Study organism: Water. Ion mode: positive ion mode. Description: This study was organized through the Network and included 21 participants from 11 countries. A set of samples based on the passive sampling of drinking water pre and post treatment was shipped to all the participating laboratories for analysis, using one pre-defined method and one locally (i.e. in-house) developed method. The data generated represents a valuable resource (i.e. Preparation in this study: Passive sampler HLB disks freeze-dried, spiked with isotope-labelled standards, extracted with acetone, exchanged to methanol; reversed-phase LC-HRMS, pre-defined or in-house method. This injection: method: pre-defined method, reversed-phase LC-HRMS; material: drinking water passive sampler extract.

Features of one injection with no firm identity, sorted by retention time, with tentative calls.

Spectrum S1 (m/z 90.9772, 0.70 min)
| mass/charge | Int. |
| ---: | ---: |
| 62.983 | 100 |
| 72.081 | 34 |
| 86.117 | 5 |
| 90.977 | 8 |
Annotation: Reads as inorganic or metal-containing ion. This scan alone may not settle the call.

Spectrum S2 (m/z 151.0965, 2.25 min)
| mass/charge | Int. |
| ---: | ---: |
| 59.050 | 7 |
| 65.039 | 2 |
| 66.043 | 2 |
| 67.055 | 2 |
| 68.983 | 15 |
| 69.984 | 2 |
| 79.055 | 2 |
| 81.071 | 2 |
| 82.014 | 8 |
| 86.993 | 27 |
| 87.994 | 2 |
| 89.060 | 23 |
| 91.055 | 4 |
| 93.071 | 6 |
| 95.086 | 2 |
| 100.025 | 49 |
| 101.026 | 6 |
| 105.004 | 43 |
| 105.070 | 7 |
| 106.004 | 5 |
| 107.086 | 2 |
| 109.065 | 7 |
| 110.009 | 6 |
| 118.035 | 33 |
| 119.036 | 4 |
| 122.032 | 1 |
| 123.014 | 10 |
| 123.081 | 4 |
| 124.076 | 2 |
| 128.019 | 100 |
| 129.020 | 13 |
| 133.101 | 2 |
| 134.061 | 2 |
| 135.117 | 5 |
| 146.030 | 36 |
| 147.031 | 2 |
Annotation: Ion formula probably C6H15O4+. Much of the strong signal is not assigned to this ion.

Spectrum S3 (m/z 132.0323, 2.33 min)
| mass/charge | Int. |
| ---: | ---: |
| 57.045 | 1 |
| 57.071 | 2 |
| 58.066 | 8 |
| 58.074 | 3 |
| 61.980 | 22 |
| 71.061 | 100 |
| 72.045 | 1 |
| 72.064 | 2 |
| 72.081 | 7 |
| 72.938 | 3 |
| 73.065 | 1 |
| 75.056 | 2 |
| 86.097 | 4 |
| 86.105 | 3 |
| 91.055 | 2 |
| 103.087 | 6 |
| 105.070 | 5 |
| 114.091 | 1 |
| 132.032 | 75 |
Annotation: Not annotated.
